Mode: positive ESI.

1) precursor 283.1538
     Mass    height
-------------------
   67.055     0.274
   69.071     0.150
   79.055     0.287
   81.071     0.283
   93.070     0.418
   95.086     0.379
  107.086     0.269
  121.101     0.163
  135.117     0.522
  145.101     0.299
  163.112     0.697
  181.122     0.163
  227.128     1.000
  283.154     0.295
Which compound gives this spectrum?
Losses from the precursor: C6H10O5 to 121.101. Assigned ions: 227.128 C12H19O4+, 163.112 C11H15O+, 135.117 C10H15+. C15H23O5+; most likely C15H22O5 as [M+H]+. No structure assigned. Energy setting: 27.5.

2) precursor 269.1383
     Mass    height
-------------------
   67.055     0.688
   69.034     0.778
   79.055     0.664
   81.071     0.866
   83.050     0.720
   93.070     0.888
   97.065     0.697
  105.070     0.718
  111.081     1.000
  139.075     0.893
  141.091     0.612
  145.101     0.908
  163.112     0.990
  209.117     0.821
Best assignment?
Losses from the precursor: C2H4O2 to 209.117. Fragments with one fitting formula: 163.112 C11H15O+, 145.101 C11H13+, 111.081 C7H11O+, 105.070 C8H9+, 93.070 C7H9+. Formula: undetermined. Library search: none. Energy setting: 27.5.

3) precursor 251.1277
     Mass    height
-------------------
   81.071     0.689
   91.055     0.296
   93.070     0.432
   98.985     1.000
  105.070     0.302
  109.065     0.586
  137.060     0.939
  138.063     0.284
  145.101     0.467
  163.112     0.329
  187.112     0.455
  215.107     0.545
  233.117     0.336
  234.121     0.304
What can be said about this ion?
Losses from the precursor: H2O to 233.117, 2 H2O to 215.107, CH2O2 + H2O to 187.112, C6H10O4 to 105.070. Composition C14H19O4+; not identified further. Energy setting: 27.5.

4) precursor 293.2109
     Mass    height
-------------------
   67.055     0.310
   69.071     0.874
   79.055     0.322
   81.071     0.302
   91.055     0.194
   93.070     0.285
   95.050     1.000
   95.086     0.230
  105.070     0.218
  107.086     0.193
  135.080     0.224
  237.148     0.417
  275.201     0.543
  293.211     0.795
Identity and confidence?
Losses from the precursor: H2O to 275.201, C4H8 to 237.148. Fragment formulas: 95.050 C6H7O+, 69.071 C5H9+. C18H29O3+; most likely C18H28O3 as [M+H]+. No structure assigned. Energy setting: 27.5.
Ranked candidates for C18H28O3 [M+H]+: FA 18:4+1O, CCC=CCC1C(=O)C=CC1CCCCCCCC(=O)O 0.10; none of these 0.90

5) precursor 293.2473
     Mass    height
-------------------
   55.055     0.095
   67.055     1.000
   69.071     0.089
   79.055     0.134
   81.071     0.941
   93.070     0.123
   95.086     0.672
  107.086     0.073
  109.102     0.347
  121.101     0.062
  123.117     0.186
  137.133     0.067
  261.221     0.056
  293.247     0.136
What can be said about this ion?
Main product ions: 123.117 C9H15+, 109.102 C8H13+, 95.086 C7H11+, 81.071 C6H9+, 79.055 C6H7+, 67.055 C5H7+. A weak lead: FA 18:3 methyl ester, C19H32O2, [M+H]+. Energy setting: 27.5.

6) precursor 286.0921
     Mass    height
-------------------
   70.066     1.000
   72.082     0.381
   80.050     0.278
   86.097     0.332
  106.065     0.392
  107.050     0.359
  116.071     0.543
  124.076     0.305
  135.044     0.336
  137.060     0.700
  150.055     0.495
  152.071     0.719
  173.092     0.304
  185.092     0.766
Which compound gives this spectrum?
Assigned ions: 152.071 C8H10NO2+, 150.055 C8H8NO2+, 137.060 C8H9O2+, 116.071 C5H10NO2+, 106.065 C7H8N+, 70.066 C4H8N+. Ion formula probably C12H16NO7+. Energy setting: 27.5.

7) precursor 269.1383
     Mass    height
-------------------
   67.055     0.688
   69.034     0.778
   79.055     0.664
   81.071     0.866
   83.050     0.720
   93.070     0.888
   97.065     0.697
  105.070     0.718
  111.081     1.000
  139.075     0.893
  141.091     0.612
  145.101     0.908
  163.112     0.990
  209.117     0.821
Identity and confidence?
Losses from the precursor: C2H4O2 to 209.117. Fragments with one fitting formula: 163.112 C11H15O+, 145.101 C11H13+, 111.081 C7H11O+, 105.070 C8H9+, 93.070 C7H9+. Formula: undetermined. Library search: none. Energy setting: 27.5.

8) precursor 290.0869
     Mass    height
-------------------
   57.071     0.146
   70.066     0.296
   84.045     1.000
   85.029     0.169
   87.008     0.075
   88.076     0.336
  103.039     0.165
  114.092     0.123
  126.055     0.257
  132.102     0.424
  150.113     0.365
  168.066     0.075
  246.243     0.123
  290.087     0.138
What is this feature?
Fragments with one fitting formula: 132.102 C6H14NO2+, 126.055 C6H8NO2+, 114.092 C6H12NO+, 103.039 C4H7O3+, 88.076 C4H10NO+. Formula: undetermined. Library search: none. Energy setting: 27.5.

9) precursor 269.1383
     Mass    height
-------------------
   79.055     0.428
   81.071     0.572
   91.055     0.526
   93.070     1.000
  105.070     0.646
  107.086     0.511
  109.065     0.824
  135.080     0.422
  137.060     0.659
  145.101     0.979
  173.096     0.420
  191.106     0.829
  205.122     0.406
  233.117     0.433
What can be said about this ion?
Losses from the precursor: 2 H2O to 233.117, CH2O2 + H2O to 205.122, C6H10O5 to 107.086. Fragments with one fitting formula: 145.101 C11H13+, 109.065 C7H9O+, 105.070 C8H9+, 93.070 C7H9+, 91.055 C7H7+. Often a marker: 91.055 (benzyl or tropylium); isomers are possible. Formula: undetermined. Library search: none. Energy setting: 27.5.

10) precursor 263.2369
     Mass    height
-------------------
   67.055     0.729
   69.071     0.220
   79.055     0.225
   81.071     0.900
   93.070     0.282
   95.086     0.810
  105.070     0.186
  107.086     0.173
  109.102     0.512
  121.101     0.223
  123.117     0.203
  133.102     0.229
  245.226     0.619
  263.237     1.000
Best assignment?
Losses from the precursor: H2O to 245.226. Peaks explained: 245.226 C18H29+, 95.086 C7H11+, 81.071 C6H9+, 67.055 C5H7+. Composition C18H31O+; not identified further. Energy setting: 27.5.

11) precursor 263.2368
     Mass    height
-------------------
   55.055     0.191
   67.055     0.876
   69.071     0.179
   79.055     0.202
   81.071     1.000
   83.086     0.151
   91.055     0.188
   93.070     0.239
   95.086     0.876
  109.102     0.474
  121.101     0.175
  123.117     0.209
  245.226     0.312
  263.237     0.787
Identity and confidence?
Losses from the precursor: H2O to 245.226. Composition C18H31O+; not identified further. Energy setting: 27.5.

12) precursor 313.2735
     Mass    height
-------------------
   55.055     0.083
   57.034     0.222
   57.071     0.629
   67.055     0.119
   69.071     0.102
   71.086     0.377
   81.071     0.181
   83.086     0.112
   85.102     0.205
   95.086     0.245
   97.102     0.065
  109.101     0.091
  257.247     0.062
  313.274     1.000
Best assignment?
Main product ions: 95.086 C7H11+, 71.086 C5H11+, 57.071 C4H9+. Likely the lipid MG 16:0 (C19H38O4, [M+H-H2O]+). Energy setting: 27.5.

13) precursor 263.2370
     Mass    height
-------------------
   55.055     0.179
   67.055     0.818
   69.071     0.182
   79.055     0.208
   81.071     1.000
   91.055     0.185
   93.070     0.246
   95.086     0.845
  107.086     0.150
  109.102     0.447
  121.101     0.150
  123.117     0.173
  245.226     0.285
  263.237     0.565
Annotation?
Losses from the precursor: H2O to 245.226. Peaks explained: 109.102 C8H13+, 95.086 C7H11+, 81.071 C6H9+, 67.055 C5H7+. Composition C18H31O+; not identified further. Energy setting: 27.5.

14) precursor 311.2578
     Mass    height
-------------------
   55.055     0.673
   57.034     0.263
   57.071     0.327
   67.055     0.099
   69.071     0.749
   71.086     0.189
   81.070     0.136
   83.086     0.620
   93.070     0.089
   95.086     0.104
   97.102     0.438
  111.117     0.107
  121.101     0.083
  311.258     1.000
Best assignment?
Peaks explained: 97.102 C7H13+, 83.086 C6H11+, 69.071 C5H9+, 57.071 C4H9+, 57.034 C3H5O+, 55.055 C4H7+. A weak lead: MG 16:1, C19H36O4, [M+H-H2O]+. Energy setting: 27.5.

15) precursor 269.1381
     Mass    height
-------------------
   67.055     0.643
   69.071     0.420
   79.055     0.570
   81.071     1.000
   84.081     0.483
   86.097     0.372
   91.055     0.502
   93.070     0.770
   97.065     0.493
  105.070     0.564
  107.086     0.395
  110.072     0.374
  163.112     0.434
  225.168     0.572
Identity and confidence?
Losses from the precursor: C6H10O5 to 107.086. Fragments with one fitting formula: 163.112 C11H15O+, 105.070 C8H9+, 97.065 C6H9O+, 93.070 C7H9+, 91.055 C7H7+. Often a marker: 91.055 (benzyl or tropylium); isomers are possible. Formula: undetermined. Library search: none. Energy setting: 27.5.

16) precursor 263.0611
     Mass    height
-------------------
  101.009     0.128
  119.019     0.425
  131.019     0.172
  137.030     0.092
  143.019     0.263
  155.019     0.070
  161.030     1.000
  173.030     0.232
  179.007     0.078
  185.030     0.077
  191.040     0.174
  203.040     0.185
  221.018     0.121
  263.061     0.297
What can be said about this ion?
Losses from the precursor: C2H4O2 to 203.040, C5H8O4 to 131.019, C6H10O5 to 101.009. Formula: undetermined. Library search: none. Energy setting: 27.5.

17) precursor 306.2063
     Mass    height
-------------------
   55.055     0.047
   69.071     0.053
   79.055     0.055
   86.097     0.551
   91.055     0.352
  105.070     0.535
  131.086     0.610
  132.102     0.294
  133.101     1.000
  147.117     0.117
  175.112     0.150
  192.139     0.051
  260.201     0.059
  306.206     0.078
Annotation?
Fragment formulas: 133.101 C10H13+, 131.086 C10H11+, 105.070 C8H9+, 86.097 C5H12N+. Likely JA-L-Ile, CCC=CCC1C(=O)CCC1CC(=O)NC(C(=O)O)C(C)CC or a close isomer (C18H29NO4, [M+H-H2O]+). Energy setting: 27.5.
Ranked candidates for C18H29NO4 [M+H-H2O]+: JA-L-Ile, CCC=CCC1C(=O)CCC1CC(=O)NC(C(=O)O)C(C)CC 0.71; CCC=CCC1C(=O)CCC1CC(=O)NC(CC(C)C)C(=O)O 0.11; none of these 0.18

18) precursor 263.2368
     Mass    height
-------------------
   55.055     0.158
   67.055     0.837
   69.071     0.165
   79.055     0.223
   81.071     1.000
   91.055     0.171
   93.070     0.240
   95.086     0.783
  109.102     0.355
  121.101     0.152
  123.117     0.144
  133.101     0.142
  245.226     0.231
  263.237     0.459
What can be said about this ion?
Losses from the precursor: H2O to 245.226. Main product ions: 95.086 C7H11+, 81.071 C6H9+, 67.055 C5H7+. Composition C18H31O+; not identified further. Likely class: Fatty Acyls. Energy setting: 27.5.

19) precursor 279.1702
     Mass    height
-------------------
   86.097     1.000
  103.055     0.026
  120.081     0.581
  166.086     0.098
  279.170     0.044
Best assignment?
Fragment formulas: 166.086 C9H12NO2+, 120.081 C8H10N+, 86.097 C5H12N+. [M+H]+ of C15H22N2O3; a weak lead is H-Leu-Phe-OH, CC(C)CC(N)C(=O)NC(Cc1ccccc1)C(=O)O or something close to it. Energy setting: 27.5.
Ranked candidates for C15H22N2O3 [M+H]+: H-Leu-Phe-OH, CC(C)CC(N)C(=O)NC(Cc1ccccc1)C(=O)O 0.53; H-Ile-Phe, CCC(C)C(N)C(=O)NC(Cc1ccccc1)C(=O)O 0.06; none of these 0.41

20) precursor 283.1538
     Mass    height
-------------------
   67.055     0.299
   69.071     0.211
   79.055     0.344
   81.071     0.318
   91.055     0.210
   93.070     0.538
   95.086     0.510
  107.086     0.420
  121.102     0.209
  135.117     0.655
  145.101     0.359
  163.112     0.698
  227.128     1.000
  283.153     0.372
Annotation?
Losses from the precursor: C6H10O5 to 121.102. Main product ions: 227.128 C12H19O4+, 163.112 C11H15O+, 135.117 C10H15+, 93.070 C7H9+. C15H23O5+; most likely C15H22O5 as [M+H]+. No structure assigned. Energy setting: 27.5.

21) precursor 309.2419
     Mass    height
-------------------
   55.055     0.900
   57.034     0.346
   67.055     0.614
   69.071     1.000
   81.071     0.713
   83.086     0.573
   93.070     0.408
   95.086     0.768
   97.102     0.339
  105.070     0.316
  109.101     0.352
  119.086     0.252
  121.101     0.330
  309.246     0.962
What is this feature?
Fragments with one fitting formula: 121.101 C9H13+, 109.101 C8H13+, 97.102 C7H13+, 95.086 C7H11+, 93.070 C7H9+. Formula: undetermined. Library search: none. Energy setting: 27.5.

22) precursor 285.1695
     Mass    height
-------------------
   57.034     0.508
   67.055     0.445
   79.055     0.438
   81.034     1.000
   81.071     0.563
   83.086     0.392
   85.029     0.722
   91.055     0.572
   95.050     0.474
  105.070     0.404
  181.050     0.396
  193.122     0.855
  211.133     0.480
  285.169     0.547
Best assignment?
Fragments: 193.122 C12H17O2+, 85.029 C4H5O2+, 81.034 C5H5O+. C15H25O5+; most likely C15H24O5 as [M+H]+. No structure assigned. Energy setting: 27.5.
Ranked candidates for C15H24O5 [M+H]+: O=C(CCCCCCCc1ccco1)OCC(O)CO (in silico) 0.11; CCC=CCC1C(=O)CCC1CC(=O)OCC(O)CO 0.10; none of these 0.79

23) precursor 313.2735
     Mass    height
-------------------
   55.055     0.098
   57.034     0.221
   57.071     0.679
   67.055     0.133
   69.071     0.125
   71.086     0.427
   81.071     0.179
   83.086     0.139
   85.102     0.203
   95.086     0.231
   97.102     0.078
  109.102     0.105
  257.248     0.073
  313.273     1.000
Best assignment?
Fragment formulas: 95.086 C7H11+, 71.086 C5H11+, 57.071 C4H9+. Likely the lipid MG 16:0 (C19H38O4, [M+H-H2O]+). Energy setting: 27.5.

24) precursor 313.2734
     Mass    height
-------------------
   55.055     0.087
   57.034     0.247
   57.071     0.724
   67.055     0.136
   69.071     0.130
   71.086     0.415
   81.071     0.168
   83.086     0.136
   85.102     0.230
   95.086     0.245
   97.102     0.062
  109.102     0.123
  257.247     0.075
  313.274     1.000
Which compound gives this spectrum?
Fragment formulas: 71.086 C5H11+, 57.071 C4H9+, 57.034 C3H5O+. Likely the lipid MG 16:0 (C19H38O4, [M+H-H2O]+). Energy setting: 27.5.

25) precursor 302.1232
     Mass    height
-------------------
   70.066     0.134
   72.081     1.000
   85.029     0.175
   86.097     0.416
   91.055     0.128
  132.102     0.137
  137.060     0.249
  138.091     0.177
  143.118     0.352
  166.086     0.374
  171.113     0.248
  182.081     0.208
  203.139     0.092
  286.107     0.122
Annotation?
Assigned ions: 182.081 C9H12NO3+, 166.086 C9H12NO2+, 138.091 C8H12NO+, 137.060 C8H9O2+, 86.097 C5H12N+, 72.081 C4H10N+. C13H20NO7+; most likely C13H19NO7 as [M+H]+. No structure assigned. Energy setting: 27.5.
Ranked candidates for C13H19NO7 [M+H]+: CCC1=C(C)C(=O)N(C2OC(CO)C(O)C(O)C2O)C1=O 0.25; none of these 0.75

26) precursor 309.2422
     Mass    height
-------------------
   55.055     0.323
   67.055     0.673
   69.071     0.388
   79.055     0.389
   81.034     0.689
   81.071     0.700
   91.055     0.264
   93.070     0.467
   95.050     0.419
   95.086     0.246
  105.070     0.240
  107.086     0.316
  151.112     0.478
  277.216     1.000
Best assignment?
Losses from the precursor: CH4O to 277.216. Main product ions: 277.216 C18H29O2+, 151.112 C10H15O+, 93.070 C7H9+, 81.071 C6H9+, 81.034 C5H5O+, 67.055 C5H7+. A weak lead: FA 18:3;O methyl ester, C19H32O3, [M+H]+. Energy setting: 27.5.

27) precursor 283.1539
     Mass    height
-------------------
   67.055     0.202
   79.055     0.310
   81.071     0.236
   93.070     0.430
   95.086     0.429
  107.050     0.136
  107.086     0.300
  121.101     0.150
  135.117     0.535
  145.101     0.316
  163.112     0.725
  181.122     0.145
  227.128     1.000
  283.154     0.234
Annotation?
Losses from the precursor: C6H10O5 to 121.101. Peaks explained: 227.128 C12H19O4+, 163.112 C11H15O+. C15H23O5+; most likely C15H22O5 as [M+H]+. No structure assigned. Energy setting: 27.5.

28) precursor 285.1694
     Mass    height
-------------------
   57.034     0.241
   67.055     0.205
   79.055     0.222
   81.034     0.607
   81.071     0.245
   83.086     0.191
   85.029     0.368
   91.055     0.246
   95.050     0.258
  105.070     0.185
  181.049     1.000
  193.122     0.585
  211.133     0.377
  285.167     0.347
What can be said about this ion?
Fragments: 211.133 C12H19O3+, 193.122 C12H17O2+, 85.029 C4H5O2+, 81.034 C5H5O+. C15H25O5+; most likely C15H24O5 as [M+H]+. No structure assigned. Energy setting: 27.5.
Ranked candidates for C15H24O5 [M+H]+: O=C(CCCCCCCc1ccco1)OCC(O)CO (in silico) 0.11; CCC=CCC1C(=O)CCC1CC(=O)OCC(O)CO 0.10; none of these 0.79

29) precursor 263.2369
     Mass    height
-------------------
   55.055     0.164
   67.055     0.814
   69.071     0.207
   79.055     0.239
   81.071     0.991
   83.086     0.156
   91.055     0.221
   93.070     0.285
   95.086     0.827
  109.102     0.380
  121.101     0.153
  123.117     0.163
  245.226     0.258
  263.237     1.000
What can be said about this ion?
Losses from the precursor: H2O to 245.226. Fragments: 95.086 C7H11+, 81.071 C6H9+. Composition C18H31O+; not identified further. Energy setting: 27.5.

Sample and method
Source given for the study: Portulaca oleracea
Mass spectrometer: Q Exactive
Study: Reference metabolome of Portulaca oleracea, several tissues, redundant spectra removed
